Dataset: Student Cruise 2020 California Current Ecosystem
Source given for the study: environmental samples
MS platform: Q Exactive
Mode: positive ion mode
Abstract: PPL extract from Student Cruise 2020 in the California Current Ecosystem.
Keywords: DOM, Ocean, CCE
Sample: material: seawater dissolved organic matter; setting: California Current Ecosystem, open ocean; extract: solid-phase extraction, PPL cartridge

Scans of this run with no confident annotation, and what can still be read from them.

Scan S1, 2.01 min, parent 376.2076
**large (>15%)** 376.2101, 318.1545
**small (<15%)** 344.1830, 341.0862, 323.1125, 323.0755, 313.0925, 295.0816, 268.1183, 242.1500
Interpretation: Mass differences fit CH4O to 344.1830.

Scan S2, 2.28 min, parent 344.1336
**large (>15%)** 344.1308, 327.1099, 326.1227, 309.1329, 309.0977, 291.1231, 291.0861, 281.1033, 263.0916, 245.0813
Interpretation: Mass differences fit H2O + NH3 to 309.0977.

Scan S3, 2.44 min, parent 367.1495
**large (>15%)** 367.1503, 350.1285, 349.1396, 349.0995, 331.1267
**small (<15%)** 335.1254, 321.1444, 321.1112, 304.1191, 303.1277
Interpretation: Mass differences fit H2O to 349.1396, CH4O to 335.1254, CH2O2 to 321.1444.

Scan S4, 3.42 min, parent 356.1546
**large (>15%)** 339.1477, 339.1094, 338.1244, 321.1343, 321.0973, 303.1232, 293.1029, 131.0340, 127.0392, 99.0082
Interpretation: Low-mass fragments fit 127.0392 C6H7O3+, 99.0082 C4H3O3+.

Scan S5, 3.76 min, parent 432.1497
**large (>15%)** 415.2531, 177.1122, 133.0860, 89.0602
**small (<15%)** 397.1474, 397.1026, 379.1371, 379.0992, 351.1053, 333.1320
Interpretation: Best ion formula, uncertain: C18H26NO11+.
Peak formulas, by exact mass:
89.0602: C4H9O2+
133.0860: C6H13O3+
177.1122: C8H17O4+

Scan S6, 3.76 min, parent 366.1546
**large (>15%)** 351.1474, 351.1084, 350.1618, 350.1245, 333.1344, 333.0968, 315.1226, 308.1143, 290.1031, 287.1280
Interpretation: Best ion formula, uncertain: C18H24NO7+.
Peak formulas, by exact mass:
287.1280: C17H19O4+ (loss of CH5NO3)
290.1031: C15H16NO5+ (loss of C3H8O2)
308.1143: C15H18NO6+ (loss of C3H6O)
350.1245: C17H20NO7+ (loss of CH4)

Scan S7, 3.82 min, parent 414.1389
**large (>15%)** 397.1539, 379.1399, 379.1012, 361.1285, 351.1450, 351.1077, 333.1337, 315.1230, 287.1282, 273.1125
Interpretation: Ion C18H24NO10+, likely [M+NH4]+ of C18H20O10; structure open.

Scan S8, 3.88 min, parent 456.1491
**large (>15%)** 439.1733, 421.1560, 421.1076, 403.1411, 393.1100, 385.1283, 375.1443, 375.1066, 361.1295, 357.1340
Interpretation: Best ion formula, uncertain: C20H26NO11+.

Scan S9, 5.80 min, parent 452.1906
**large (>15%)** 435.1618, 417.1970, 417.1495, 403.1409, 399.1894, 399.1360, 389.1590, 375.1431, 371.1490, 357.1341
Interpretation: Ion formula C22H30NO9+; adduct and structure open.

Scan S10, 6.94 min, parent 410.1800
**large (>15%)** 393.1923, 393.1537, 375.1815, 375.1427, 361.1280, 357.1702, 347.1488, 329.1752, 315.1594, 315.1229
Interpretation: Ion formula C20H28NO8+; adduct and structure open.

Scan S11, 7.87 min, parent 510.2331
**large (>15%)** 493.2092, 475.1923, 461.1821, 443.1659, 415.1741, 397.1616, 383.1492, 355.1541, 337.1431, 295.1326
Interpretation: Ion C25H36NO10+, likely [M+NH4]+ of C25H32O10; structure open.

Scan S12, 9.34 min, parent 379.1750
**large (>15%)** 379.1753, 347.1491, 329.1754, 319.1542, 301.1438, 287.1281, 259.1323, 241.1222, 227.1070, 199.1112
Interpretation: Ion C20H27O7+, likely [M+H]+ of C20H26O7; structure open.
Peak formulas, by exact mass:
227.1070: C15H15O2+
241.1222: C16H17O2+
287.1281: C17H19O4+ (loss of C3H8O3)
301.1438: C18H21O4+ (loss of C2H6O3)
319.1542: C18H23O5+ (loss of C2H4O2)
347.1491: C19H23O6+ (loss of CH4O)
379.1753: C20H27O7+ (precursor)

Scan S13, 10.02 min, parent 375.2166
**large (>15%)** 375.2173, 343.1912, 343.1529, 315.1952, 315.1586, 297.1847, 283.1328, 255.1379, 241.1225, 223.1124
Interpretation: Ion formula C22H31O5+; adduct and structure open.
Peak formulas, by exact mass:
241.1225: C16H17O2+
255.1379: C17H19O2+
343.1912: C21H27O4+ (loss of CH4O)
375.2173: C22H31O5+ (precursor)

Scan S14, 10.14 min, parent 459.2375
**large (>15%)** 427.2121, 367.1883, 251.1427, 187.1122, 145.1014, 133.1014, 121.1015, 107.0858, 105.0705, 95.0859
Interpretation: Best ion formula, uncertain: C26H35O7+.
Peak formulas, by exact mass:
95.0859: C7H11+
105.0705: C8H9+
107.0858: C8H11+
121.1015: C9H13+
133.1014: C10H13+
145.1014: C11H13+
187.1122: C13H15O+
427.2121: C25H31O6+ (loss of CH4O)

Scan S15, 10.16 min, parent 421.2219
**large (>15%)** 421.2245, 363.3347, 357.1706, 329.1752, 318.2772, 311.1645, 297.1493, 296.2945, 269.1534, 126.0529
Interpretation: Ion formula C23H33O7+; adduct and structure open. This ion alone may not settle the call.
Peak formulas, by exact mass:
311.1645: C20H23O3+
329.1752: C20H25O4+ (loss of C3H8O3)
357.1706: C21H25O5+ (loss of C2H8O2)
421.2245: C23H33O7+ (precursor)

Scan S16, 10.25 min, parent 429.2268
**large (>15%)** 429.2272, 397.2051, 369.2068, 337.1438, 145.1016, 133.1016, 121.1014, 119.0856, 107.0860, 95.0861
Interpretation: Best ion formula, uncertain: C25H33O6+.
Peak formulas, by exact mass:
95.0861: C7H11+
107.0860: C8H11+
119.0856: C9H11+
121.1014: C9H13+
133.1016: C10H13+
145.1016: C11H13+
369.2068: C23H29O4+ (loss of C2H4O2)
429.2272: C25H33O6+ (precursor)

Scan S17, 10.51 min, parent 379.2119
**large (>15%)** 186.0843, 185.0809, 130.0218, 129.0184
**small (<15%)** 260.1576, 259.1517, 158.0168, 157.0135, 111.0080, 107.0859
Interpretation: Low-mass fragments fit 157.0135 C6H5O5+, 129.0184 C5H5O4+.

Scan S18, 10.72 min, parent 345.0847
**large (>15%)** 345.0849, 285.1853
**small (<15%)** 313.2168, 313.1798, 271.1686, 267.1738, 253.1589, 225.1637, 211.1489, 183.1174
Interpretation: Unassigned.
